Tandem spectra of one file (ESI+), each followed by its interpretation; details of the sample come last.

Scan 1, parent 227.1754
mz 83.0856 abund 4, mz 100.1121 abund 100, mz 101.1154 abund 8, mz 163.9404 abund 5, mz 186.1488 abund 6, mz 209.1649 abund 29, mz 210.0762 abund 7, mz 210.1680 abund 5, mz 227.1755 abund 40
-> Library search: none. Formula: undetermined. Low-mass fragments fit 100.1121 C6H14N+. Elutes at 2.7 min.

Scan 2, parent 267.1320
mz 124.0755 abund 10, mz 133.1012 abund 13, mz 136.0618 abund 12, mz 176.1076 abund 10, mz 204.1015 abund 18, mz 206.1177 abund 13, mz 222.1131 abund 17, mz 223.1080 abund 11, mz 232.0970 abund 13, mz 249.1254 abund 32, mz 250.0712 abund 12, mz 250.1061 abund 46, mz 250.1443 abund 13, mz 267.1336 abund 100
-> Likely calcium adduct ion: CaC10H27O3S+. Estimated probability 0.57. Elutes at 2.7 min.

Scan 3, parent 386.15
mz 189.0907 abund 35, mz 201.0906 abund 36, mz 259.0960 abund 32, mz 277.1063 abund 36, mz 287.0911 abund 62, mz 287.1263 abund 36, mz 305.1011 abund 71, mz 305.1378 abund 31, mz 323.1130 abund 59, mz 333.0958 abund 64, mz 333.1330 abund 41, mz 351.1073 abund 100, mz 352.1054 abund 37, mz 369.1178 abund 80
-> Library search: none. Formula: undetermined. Elutes at 2.7 min.

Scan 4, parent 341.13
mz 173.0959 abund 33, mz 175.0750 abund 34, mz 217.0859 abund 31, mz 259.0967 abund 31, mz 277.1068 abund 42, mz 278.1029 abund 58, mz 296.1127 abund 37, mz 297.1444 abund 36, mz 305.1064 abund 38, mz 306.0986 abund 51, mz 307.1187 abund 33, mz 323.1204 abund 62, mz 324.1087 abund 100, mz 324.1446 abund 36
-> Reads as metal adduct ion. Estimated probability 0.65. Elutes at 2.7 min.

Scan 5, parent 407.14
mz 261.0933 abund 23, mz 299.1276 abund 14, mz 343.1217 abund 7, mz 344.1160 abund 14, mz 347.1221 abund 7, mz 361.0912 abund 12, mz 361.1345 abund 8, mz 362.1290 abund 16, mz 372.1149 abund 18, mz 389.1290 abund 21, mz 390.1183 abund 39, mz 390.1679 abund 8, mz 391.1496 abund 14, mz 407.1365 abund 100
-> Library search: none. Formula: undetermined. Elutes at 2.6 min.

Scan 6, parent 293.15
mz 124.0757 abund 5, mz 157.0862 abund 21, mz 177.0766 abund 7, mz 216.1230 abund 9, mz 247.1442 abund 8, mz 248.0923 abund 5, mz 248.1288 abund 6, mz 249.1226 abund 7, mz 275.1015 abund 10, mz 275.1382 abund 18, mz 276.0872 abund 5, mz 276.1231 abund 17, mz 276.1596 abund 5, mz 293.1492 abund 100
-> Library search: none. Formula: undetermined. Elutes at 2.7 min.

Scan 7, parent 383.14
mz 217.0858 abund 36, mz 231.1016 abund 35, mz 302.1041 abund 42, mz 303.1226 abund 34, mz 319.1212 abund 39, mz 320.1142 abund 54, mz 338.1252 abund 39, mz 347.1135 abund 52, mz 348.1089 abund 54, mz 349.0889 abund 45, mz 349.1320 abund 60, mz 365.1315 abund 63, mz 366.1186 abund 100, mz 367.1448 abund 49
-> Reads as metal adduct ion. Estimated probability 0.67. Elutes at 2.7 min.

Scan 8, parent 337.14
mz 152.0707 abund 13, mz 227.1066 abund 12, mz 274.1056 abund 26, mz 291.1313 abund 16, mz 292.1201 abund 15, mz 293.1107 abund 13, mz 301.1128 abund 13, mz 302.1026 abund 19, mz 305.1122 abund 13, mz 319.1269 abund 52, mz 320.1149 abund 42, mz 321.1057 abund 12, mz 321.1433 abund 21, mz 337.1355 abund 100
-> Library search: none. Formula: undetermined. Elutes at 2.7 min.

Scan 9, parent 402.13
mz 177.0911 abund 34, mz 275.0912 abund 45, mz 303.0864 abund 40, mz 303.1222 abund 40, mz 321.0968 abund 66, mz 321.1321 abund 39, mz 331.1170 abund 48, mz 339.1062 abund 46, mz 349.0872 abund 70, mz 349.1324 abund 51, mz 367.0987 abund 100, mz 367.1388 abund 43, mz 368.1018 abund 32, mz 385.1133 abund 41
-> Reads as metal adduct ion. Estimated probability 0.51. Elutes at 2.6 min.

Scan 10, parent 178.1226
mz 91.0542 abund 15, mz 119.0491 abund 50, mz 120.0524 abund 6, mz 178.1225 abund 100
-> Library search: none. Formula: undetermined. Low-mass fragments fit 91.0542 C7H7+. Elutes at 2.7 min.

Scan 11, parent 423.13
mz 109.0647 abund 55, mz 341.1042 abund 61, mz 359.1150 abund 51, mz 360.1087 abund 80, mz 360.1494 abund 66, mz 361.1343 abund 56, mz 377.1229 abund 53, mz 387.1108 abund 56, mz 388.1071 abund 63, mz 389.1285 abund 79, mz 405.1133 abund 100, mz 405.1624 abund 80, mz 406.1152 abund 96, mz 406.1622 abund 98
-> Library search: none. Formula: undetermined. Elutes at 2.7 min.

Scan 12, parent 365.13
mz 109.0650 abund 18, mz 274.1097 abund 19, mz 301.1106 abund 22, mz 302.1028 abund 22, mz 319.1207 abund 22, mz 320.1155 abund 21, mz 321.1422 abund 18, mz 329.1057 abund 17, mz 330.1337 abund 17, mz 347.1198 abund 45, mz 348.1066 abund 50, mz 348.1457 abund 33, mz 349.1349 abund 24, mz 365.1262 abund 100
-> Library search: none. Formula: undetermined. Elutes at 2.7 min.

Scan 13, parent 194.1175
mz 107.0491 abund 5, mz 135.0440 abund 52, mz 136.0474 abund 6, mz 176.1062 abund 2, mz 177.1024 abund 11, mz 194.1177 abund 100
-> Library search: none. Formula: undetermined. Elutes at 2.7 min.

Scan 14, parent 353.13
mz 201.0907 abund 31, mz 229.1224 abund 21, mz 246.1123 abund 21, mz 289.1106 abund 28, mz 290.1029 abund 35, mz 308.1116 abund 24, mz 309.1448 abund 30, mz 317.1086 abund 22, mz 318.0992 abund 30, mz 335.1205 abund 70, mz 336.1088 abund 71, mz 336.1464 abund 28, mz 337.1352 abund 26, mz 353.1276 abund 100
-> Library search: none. Formula: undetermined. Elutes at 2.6 min.

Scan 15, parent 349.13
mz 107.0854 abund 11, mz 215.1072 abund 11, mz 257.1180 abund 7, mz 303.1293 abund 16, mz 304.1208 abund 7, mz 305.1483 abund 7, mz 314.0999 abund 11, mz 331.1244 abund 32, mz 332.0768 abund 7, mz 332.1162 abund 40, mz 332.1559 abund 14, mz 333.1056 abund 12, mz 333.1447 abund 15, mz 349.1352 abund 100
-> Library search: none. Formula: undetermined. Low-mass fragments fit 107.0854 C8H11+. Elutes at 2.6 min.

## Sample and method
Source given for the study: environmental samples
Mass spectrometer: Q Exactive
Preparation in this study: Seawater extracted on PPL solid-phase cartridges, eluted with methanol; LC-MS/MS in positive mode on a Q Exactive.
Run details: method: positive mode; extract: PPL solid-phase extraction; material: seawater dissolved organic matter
Data set: Marine DOM Hawaii K-Bay Survey
